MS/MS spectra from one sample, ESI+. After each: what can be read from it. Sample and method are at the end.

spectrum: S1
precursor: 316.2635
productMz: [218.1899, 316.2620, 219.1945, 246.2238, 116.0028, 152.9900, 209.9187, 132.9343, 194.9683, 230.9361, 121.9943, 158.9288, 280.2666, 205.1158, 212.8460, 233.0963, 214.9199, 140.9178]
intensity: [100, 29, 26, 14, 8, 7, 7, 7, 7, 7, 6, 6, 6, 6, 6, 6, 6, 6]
label: ["C15H24N+ (loss of C6H10O)", "precursor", null, null, null, null, null, null, null, null, null, null, null, null, null, null, null, null]
ID: Ion formula probably C21H34NO+. Confidence 0.55. It comes off at 5.6 min.

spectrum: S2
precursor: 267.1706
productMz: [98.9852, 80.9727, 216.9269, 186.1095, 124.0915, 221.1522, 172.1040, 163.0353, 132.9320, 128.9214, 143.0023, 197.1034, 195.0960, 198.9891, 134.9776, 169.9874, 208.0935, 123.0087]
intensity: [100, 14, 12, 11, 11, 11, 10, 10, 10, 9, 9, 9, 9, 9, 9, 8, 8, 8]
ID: Ion formula probably C12H28O4P+. A better scan would help confirm this. It comes off at 6.7 min.

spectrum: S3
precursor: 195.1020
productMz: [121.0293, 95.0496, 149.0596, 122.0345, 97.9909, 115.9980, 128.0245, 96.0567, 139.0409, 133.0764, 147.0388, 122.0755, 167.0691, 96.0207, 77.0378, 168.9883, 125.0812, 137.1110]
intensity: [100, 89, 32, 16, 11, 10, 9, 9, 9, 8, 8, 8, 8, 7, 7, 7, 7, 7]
label: ["C7H5O2+ (loss of C4H10O)", "C6H7O+", "C9H9O2+ (loss of C2H6O)", null, null, null, null, null, null, null, null, null, null, null, "C6H5+", null, null, null]
ID: C11H15O3+; most likely C11H14O3 as [M+H]+. No structure assigned. Confidence 0.90. It comes off at 6.1 min.
Chance of each structure for C11H14O3 [M+H]+: 26% Butyl paraben, CCCCOC(=O)c1ccc(O)cc1 | 5% Isobutyl 4-hydroxybenzoate, CC(C)COC(=O)c1ccc(O)cc1 | 3% Butyl salicylate, CCCCOC(=O)c1ccccc1O | 66% something else

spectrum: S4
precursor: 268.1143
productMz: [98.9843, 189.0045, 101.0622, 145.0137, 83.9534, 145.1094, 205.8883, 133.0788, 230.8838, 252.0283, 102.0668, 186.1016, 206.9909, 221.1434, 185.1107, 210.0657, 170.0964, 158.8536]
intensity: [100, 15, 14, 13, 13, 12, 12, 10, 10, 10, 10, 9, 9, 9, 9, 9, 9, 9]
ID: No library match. No formula scored well. By mass alone: 170.0964 C12H12N+, 145.0137 C5H5O5+. It comes off at 6.7 min.

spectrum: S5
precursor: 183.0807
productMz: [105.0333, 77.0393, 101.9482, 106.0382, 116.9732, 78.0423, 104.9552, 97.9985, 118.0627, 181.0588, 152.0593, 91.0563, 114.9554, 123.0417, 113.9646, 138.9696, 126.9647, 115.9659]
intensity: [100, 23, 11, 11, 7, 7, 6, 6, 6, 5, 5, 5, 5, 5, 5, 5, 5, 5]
label: ["C7H5O+ (loss of C6H6)", "C6H5+", null, null, null, null, null, null, null, null, null, null, null, null, null, null, null, null]
ID: Tentatively Benzophenone, O=C(c1ccccc1)c1ccccc1 (C13H10O, [M+H]+). Confidence 0.56. It comes off at 5.9 min.
Chance of each structure for C13H10O [M+H]+: 56% Benzophenone, O=C(c1ccccc1)c1ccccc1 | 4% Carlina oxide, C(#Cc1ccco1)Cc1ccccc1 | 40% something else

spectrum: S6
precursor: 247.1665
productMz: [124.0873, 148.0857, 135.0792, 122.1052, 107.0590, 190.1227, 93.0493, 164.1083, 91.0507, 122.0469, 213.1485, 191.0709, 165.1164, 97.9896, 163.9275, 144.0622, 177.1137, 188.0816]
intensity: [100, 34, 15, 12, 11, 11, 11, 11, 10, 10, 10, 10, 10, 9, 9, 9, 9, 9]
label: ["C6H10N3+", null, "C7H9N3+•", null, null, null, null, null, null, null, null, null, null, null, null, null, null, null]
ID: Ion formula probably C12H19N6+. A better scan would help confirm this. Confidence 0.83. It comes off at 7.6 min.

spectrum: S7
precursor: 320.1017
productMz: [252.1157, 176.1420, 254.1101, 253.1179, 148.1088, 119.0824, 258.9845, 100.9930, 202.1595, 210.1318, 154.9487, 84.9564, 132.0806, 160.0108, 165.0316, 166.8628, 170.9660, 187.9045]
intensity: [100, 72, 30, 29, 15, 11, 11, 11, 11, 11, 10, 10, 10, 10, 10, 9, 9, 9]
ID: Ion formula C15H20ClNNaO3+; adduct and structure open. A better scan would help confirm this. It comes off at 6.0 min.

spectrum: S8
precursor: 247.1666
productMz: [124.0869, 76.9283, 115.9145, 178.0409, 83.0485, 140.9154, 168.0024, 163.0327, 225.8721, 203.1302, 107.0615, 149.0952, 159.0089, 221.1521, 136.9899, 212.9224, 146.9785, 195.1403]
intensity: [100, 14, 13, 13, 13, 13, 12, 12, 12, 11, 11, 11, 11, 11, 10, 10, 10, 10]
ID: Ion formula probably C12H19N6+. The call may need more than this one scan. It comes off at 6.2 min.

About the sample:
Organism: Rattus norvegicus
Instrument: maXis
Method: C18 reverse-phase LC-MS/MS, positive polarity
Material: feces
Dataset: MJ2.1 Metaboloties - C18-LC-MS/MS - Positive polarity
